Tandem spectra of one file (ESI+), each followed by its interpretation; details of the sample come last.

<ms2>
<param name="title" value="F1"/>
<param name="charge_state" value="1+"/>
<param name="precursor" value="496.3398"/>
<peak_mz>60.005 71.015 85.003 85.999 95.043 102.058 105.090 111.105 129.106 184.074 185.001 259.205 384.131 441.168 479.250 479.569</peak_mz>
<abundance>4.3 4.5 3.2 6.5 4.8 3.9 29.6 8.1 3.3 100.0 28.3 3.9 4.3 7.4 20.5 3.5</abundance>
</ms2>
Tentative composition C24H51NO7P+. Elutes at 50.3 min.

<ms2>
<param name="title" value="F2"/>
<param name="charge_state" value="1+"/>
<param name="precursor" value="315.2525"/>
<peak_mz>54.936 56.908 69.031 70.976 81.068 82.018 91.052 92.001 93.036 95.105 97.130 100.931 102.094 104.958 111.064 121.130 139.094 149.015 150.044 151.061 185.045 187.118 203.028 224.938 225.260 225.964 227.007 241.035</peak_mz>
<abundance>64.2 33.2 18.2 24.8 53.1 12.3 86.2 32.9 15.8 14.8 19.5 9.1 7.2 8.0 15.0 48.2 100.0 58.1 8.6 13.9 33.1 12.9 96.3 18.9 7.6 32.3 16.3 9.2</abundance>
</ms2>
Tentative composition C18H35O4+. A better scan would help confirm this. Some main peaks are unassigned, so the spectrum may be mixed. Elutes at 50.3 min.

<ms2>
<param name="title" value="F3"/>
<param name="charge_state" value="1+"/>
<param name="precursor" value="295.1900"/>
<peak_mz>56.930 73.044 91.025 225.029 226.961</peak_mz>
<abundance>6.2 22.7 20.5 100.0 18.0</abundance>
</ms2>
Reads as siloxane background ion. A better scan would help confirm this. Confidence 0.93. Elutes at 50.3 min.

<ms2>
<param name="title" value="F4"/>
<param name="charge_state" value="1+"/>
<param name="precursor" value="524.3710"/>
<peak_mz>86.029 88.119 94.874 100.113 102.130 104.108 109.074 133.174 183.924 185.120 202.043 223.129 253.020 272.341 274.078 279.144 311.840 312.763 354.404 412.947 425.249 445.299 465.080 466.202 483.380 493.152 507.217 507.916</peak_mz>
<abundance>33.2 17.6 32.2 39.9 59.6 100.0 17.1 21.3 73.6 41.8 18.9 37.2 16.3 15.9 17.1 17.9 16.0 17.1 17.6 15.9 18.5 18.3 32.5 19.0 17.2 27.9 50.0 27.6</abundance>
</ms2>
Tentative composition C26H55NO7P+. Some main peaks are unassigned, so the spectrum may be mixed. Elutes at 50.3 min.

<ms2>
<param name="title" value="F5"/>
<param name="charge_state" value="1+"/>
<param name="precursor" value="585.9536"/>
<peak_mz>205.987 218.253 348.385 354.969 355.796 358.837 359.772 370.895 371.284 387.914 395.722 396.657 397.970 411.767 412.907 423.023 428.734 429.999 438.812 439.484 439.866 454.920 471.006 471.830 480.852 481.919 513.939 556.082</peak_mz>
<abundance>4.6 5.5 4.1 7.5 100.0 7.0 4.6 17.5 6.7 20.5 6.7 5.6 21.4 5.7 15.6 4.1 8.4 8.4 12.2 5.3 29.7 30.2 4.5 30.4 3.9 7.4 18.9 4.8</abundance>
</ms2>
Reads as inorganic or metal-containing ion. Confidence 0.65. Elutes at 50.3 min.

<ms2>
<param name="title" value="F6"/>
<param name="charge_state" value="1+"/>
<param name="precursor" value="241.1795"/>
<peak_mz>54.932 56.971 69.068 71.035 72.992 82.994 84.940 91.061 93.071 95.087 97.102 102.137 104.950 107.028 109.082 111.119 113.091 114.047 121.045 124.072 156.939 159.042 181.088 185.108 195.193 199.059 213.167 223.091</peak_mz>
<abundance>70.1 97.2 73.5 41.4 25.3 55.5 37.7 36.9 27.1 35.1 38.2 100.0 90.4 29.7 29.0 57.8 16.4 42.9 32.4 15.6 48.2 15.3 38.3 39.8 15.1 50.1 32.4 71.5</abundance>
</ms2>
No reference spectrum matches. Formula: undetermined. Elutes at 50.3 min.

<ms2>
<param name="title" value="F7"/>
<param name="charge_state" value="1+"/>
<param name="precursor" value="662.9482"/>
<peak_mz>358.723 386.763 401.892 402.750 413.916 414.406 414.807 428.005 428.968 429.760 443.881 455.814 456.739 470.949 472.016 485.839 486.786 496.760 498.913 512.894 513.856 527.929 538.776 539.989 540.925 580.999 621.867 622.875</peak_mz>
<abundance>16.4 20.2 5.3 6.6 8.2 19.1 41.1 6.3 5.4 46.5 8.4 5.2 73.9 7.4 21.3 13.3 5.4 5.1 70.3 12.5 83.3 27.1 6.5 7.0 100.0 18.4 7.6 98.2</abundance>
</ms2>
Reads as inorganic or metal-containing ion. Confidence 0.65. Elutes at 50.3 min.

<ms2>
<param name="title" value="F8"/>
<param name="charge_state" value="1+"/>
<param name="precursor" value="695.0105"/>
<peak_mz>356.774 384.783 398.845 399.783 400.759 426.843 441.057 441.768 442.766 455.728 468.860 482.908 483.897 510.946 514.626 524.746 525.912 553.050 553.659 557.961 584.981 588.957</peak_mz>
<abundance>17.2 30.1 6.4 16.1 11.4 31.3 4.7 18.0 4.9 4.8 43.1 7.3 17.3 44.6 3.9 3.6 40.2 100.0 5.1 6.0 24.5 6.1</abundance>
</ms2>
Reads as inorganic or metal-containing ion. Confidence 0.65. Elutes at 50.3 min.

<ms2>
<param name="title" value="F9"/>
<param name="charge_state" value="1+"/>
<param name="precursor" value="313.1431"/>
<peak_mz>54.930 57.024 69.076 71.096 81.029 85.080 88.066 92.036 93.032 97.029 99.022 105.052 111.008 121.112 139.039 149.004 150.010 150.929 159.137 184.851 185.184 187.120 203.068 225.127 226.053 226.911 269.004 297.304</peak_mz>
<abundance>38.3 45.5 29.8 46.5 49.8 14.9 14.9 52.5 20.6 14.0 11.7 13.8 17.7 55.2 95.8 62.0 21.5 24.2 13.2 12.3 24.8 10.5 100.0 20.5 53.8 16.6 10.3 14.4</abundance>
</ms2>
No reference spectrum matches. Formula: undetermined. Elutes at 50.3 min.

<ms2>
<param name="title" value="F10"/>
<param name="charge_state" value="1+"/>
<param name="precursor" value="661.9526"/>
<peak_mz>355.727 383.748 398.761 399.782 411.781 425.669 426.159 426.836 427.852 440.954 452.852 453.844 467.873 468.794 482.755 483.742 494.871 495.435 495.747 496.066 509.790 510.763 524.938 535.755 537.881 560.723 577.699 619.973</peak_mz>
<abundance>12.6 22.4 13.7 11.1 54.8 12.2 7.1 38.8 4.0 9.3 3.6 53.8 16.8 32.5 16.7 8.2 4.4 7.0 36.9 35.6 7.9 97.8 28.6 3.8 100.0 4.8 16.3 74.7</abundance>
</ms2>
Reads as inorganic or metal-containing ion. Confidence 0.65. Elutes at 50.3 min.

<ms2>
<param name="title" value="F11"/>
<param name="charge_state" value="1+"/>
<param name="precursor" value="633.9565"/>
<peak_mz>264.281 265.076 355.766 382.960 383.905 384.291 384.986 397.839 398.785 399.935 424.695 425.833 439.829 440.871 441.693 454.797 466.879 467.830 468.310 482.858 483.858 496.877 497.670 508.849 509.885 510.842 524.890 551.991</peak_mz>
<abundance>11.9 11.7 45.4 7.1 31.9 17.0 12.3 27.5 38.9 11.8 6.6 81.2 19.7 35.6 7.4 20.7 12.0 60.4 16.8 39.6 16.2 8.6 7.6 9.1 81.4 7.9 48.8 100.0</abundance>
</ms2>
Reads as inorganic or metal-containing ion. Confidence 0.65. Elutes at 50.3 min.

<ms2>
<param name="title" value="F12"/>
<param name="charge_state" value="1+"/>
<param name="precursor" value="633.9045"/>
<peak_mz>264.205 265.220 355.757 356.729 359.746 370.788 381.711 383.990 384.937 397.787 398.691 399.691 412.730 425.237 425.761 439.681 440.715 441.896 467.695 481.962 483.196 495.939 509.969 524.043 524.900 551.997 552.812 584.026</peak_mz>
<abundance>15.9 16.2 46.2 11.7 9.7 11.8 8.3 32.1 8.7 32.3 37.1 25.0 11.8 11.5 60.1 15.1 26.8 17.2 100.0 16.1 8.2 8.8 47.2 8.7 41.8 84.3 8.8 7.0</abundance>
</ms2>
Reads as inorganic or metal-containing ion. Confidence 0.65. Elutes at 50.3 min.

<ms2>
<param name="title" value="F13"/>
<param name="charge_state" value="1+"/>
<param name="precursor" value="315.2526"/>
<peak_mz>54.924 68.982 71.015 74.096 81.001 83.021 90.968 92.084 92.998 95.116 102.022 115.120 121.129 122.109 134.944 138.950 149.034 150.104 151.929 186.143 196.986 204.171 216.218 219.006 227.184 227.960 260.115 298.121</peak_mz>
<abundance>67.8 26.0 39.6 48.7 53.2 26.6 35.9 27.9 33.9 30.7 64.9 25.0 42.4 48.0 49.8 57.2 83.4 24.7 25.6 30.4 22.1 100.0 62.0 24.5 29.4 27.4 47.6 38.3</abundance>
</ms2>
Tentative composition C18H35O4+. A better scan would help confirm this. Some main peaks are unassigned, so the spectrum may be mixed. Elutes at 50.3 min.

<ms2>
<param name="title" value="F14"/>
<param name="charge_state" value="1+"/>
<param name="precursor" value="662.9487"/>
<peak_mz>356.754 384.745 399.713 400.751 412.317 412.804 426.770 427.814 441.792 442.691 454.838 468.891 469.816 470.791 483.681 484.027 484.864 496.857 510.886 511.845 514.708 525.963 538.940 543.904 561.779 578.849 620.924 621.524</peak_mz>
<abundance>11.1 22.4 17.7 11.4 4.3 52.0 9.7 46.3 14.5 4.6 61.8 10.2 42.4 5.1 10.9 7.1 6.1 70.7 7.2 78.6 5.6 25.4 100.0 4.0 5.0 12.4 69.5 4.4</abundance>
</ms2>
Reads as inorganic or metal-containing ion. Confidence 0.65. Elutes at 50.3 min.

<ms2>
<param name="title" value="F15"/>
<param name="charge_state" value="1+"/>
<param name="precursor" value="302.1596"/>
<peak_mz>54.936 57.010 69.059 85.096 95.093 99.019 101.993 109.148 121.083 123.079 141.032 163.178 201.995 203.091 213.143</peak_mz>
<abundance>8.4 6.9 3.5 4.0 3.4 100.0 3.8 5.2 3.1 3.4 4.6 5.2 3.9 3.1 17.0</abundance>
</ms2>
The ion is C14H24NO6+. A better scan would help confirm this. Some main peaks are unassigned, so the spectrum may be mixed. Elutes at 50.3 min.

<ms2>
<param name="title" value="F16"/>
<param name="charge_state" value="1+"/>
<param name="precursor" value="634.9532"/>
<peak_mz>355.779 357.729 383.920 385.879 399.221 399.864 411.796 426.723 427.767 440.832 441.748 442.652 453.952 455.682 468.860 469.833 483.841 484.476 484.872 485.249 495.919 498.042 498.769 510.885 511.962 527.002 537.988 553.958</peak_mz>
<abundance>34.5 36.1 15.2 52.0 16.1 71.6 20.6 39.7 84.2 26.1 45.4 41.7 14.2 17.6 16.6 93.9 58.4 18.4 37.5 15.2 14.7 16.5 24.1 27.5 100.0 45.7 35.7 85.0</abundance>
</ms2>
Reads as inorganic or metal-containing ion. Confidence 0.65. Elutes at 50.3 min.

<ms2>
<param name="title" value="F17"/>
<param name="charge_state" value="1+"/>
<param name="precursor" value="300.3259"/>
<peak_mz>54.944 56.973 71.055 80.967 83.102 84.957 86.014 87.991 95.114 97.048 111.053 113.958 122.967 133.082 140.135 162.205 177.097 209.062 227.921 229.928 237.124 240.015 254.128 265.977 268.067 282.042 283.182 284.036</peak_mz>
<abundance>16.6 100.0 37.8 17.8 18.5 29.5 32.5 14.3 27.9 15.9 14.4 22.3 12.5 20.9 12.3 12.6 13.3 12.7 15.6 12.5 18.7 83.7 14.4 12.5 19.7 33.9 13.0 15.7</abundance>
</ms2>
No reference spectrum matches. Formula: undetermined. Elutes at 50.3 min.

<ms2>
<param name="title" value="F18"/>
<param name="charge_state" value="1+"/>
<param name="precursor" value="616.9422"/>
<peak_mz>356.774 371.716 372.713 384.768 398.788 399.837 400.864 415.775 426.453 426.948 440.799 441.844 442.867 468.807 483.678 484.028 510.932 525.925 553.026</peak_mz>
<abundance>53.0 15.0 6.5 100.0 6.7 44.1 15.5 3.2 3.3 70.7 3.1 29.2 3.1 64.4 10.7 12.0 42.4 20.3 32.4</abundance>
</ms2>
Reads as inorganic or metal-containing ion. Confidence 0.65. Elutes at 50.3 min.

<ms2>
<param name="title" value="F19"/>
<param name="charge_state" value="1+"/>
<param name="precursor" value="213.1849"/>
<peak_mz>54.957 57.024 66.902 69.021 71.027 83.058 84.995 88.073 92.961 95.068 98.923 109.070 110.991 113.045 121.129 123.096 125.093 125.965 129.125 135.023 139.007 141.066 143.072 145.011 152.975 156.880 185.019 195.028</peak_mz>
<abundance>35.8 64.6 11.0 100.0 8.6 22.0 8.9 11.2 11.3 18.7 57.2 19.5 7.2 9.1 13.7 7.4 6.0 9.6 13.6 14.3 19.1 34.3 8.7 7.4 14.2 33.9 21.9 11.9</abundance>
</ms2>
Tentative composition C13H25O2+. Some main peaks are unassigned, so the spectrum may be mixed. Elutes at 50.3 min.

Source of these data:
Source: Homo sapiens
Instrument: Orbitrap Eclipse
Method: MS/MS in quadrupole linear ion trap
Material: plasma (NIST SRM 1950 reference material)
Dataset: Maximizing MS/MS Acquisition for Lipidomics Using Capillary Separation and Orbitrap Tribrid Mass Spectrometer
Keywords: lipidomics, nanoLC, tribrid instrument
